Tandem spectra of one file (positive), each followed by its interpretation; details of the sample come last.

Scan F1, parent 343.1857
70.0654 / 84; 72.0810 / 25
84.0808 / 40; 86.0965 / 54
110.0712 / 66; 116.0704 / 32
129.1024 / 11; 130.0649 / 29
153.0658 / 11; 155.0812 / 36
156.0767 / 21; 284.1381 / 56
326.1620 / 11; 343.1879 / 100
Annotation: C17H23N6O2+; most likely C17H22N6O2 as [M+H]+. No structure assigned. tR 0.6 min.
Peak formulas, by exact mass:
- 70.0654: C4H8N+
- 72.0810: C4H10N+
- 84.0808: C5H10N+
- 86.0965: C5H12N+
- 110.0712: C5H8N3+
- 116.0704: C5H10NO2+
- 129.1024: C6H13N2O+
- 130.0649: C9H8N+
- 153.0658: C7H9N2O2+
- 155.0812: C7H11N2O2+
- 156.0767: C6H10N3O2+
- 284.1381: C14H16N6O+•
- 326.1620: C17H20N5O2+ loss of NH3
- 343.1879: C17H23N6O2+ precursor
Chance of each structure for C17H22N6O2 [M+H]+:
- NC(N)=NCCCC1NC(=O)C(Cc2c[nH]c3ccccc23)NC1=O (40%)
- other (60%)

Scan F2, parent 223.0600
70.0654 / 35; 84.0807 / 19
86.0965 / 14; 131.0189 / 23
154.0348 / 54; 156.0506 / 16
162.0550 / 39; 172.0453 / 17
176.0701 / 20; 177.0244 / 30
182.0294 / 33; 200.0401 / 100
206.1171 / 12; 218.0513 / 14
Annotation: Small ions: 70.0654 C4H8N+. Possible markers: 70.0654 (proline immonium). tR 0.4 min.

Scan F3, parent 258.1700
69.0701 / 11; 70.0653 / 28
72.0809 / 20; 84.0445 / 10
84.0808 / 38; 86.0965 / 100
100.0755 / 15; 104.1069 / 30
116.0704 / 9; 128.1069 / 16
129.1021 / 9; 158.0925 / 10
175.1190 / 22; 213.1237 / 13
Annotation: Formula candidates: C13H24NO4+ (score 0.53, explains 72%). If C13H24NO4+: fragment formulas: 128.1069 C7H14NO+, 116.0704 C5H10NO2+, 104.1069 C5H14NO+, 100.0755 C5H10NO+, 86.0965 C5H12N+, 84.0808 C5H10N+, 84.0445 C4H6NO+, 72.0809 C4H10N+, 70.0653 C4H8N+, 69.0701 C5H9+. tR 0.6 min.

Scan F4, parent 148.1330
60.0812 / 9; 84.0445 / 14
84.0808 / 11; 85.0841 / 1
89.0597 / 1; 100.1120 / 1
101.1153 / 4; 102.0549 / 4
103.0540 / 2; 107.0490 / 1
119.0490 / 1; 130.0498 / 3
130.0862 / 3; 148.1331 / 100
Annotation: Tentative composition C7H18NO2+. This spectrum alone may not be enough to confirm it. tR 0.3 min.

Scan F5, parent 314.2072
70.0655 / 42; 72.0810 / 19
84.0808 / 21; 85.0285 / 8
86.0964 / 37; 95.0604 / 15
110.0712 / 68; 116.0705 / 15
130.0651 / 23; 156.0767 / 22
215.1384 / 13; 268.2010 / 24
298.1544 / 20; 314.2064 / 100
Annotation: Composition C15H28N3O4+; not identified further. A better scan would help confirm this. tR 0.7 min.
Peak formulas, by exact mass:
- 70.0655: C4H8N+
- 72.0810: C4H10N+
- 84.0808: C5H10N+
- 85.0285: C4H5O2+
- 86.0964: C5H12N+
- 95.0604: C5H7N2+
- 110.0712: C5H8N3+
- 116.0705: C5H10NO2+
- 130.0651: C9H8N+
- 156.0767: C6H10N3O2+
- 215.1384: C10H19N2O3+ loss of C5H9NO
- 268.2010: C14H26N3O2+ loss of CH2O2
- 314.2064: C15H28N3O4+ precursor

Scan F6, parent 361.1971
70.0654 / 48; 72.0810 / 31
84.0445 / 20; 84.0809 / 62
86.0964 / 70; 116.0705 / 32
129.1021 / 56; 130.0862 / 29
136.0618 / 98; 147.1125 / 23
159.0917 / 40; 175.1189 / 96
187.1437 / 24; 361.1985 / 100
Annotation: C17H25N6O3+; most likely C17H24N6O3 as [M+H]+. No structure assigned. A better scan would help confirm this. tR 0.5 min.
Peak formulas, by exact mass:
- 70.0654: C4H8N+
- 72.0810: C4H10N+
- 84.0445: C4H6NO+
- 84.0809: C5H10N+
- 86.0964: C5H12N+
- 116.0705: C5H10NO2+
- 129.1021: C6H13N2O+
- 130.0862: C6H12NO2+
- 136.0618: C5H6N5+
- 147.1125: C6H15N2O2+
- 159.0917: C10H11N2+
- 175.1189: C6H15N4O2+
- 187.1437: C9H19N2O2+
- 361.1985: C17H25N6O3+ precursor
Chance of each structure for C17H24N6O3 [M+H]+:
- tryptophylarginine, NC(N)=NCCCC(NC(=O)C(N)Cc1c[nH]c2ccccc12)C(=O)O (32%)
- N=C(N)NCCCC(N)C(=O)NC(Cc1c[nH]c2ccccc12)C(=O)O (3%)
- other (65%)

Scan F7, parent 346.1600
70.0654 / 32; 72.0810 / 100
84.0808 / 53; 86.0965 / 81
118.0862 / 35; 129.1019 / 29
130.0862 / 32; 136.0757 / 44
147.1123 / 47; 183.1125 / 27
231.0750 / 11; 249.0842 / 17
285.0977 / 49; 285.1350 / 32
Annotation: Formula candidates: C14H24N3O7+ (score 0.53, explains 86%). If right, neutral C14H23N3O7, [M+H]+. If C14H24N3O7+: assigned ions: 285.0977 C13H17O7+, 183.1125 C9H15N2O2+, 147.1123 C6H15N2O2+, 136.0757 C8H10NO+, 130.0862 C6H12NO2+, 129.1019 C6H13N2O+, 118.0862 C5H12NO2+, 86.0965 C5H12N+, 84.0808 C5H10N+, 72.0810 C4H10N+, 70.0654 C4H8N+. tR 0.7 min.

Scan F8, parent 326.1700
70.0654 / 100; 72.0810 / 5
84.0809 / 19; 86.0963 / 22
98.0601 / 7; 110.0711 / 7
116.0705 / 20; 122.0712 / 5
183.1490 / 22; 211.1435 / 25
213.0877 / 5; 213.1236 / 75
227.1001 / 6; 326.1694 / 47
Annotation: Small ions: 122.0712 C6H8N3+, 116.0705 C5H10NO2+, 110.0711 C5H8N3+, 98.0601 C5H8NO+, 86.0963 C5H12N+, 84.0809 C5H10N+, 72.0810 C4H10N+, 70.0654 C4H8N+. Possible markers: 86.0963 (leucine or isoleucine immonium), 84.0809 (lysine or pipecolate immonium), 70.0654 (proline immonium). Formula candidates: C15H24N3O5+ (score 0.29, explains 86%). tR 0.7 min.

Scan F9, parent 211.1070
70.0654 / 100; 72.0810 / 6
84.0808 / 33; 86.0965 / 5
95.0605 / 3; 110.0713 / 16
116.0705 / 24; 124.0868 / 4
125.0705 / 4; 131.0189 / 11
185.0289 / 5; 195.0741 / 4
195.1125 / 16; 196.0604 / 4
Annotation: C10H15N2O3+; most likely C10H14N2O3 as [M+H]+. No structure assigned. Likely class: Carboxylic acids and derivatives. tR 0.4 min.
Peak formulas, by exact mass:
- 70.0654: C4H8N+
- 72.0810: C4H10N+
- 84.0808: C5H10N+
- 86.0965: C5H12N+
- 116.0705: C5H10NO2+ loss of C5H5NO

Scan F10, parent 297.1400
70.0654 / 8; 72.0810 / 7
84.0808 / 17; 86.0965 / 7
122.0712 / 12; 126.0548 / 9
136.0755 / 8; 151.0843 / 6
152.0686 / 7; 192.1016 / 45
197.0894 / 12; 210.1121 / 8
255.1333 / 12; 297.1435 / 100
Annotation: Small ions: 126.0548 C6H8NO2+, 86.0965 C5H12N+, 84.0808 C5H10N+, 72.0810 C4H10N+, 70.0654 C4H8N+. Possible markers: 84.0808 (lysine or pipecolate immonium), 70.0654 (proline immonium). tR 0.5 min.

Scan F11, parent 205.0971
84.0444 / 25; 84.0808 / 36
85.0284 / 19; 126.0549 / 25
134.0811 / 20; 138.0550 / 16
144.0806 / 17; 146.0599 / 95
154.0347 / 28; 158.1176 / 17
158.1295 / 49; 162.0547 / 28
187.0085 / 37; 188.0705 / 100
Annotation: Likely Tryptophan, NC(Cc1c[nH]c2ccccc12)C(=O)O (C11H12N2O2, [M+H]+). tR 0.5 min.
Peak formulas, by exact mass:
- 84.0444: C4H6NO+
- 84.0808: C5H10N+
- 85.0284: C4H5O2+
- 126.0549: C6H8NO2+ loss of C5H5N
- 138.0550: C7H8NO2+ loss of C4H5N
- 144.0806: C10H10N+ loss of CH3NO2
- 146.0599: C9H8NO+ loss of C2H5NO
- 162.0547: C9H8NO2+ loss of C2H5N
- 188.0705: C11H10NO2+ loss of NH3
Chance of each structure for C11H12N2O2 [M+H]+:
- Tryptophan, NC(Cc1c[nH]c2ccccc12)C(=O)O (80%)
- other (20%)

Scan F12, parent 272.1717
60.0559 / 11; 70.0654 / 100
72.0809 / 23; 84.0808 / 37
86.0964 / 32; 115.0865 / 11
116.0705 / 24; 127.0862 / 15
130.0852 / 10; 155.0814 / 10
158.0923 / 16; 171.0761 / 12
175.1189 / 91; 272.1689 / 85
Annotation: Formula candidates: C11H22N5O3+ (score 0.81, explains 90%). If right, neutral C11H21N5O3, [M+H]+. If C11H22N5O3+: peaks explained: 175.1189 C6H15N4O2+, 171.0761 C7H11N2O3+, 158.0923 C6H12N3O2+, 155.0814 C7H11N2O2+, 127.0862 C6H11N2O+, 116.0705 C5H10NO2+, 115.0865 C5H11N2O+, 86.0964 C5H12N+, 84.0808 C5H10N+, 72.0809 C4H10N+, 70.0654 C4H8N+. tR 0.5 min.

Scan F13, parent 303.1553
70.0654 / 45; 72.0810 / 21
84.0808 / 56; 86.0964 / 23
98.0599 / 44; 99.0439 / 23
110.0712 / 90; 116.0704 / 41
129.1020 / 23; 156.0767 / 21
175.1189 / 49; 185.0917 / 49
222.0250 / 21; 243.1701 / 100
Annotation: Small ions: 156.0767 C6H10N3O2+, 129.1020 C6H13N2O+, 116.0704 C5H10NO2+, 110.0712 C5H8N3+, 99.0439 C5H7O2+, 98.0599 C5H8NO+, 86.0964 C5H12N+, 84.0808 C5H10N+, 72.0810 C4H10N+, 70.0654 C4H8N+. Possible markers: 110.0712 (histidine immonium), 86.0964 (leucine or isoleucine immonium), 84.0808 (lysine or pipecolate immonium). tR 0.4 min.

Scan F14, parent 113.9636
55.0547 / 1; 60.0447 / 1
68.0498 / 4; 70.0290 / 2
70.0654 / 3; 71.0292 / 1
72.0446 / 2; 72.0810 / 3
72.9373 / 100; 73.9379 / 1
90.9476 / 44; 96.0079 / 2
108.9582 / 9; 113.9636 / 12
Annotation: Probably not a sample metabolite as such: iron adduct ion, FeC2H4NO+. tR 0.5 min.

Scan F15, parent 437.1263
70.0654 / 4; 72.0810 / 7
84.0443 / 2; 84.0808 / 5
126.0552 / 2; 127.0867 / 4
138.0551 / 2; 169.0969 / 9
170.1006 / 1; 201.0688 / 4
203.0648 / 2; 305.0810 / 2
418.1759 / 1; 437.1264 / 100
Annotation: Small ions: 169.0969 C8H13N2O2+, 138.0551 C7H8NO2+, 127.0867 C6H11N2O+, 126.0552 C6H8NO2+, 84.0808 C5H10N+, 84.0443 C4H6NO+, 72.0810 C4H10N+, 70.0654 C4H8N+. Possible markers: 84.0808 (lysine or pipecolate immonium), 84.0443 (glutamate or glutamine fragment), 70.0654 (proline immonium). tR 0.4 min.

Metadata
Organism: Homo sapiens
Mass spectrometer: Q Exactive
Preparation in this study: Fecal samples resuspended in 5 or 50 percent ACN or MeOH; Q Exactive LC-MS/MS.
Sample: material: feces; extract: 50% acetonitrile
Project: Fecal characterization test dataset
MassIVE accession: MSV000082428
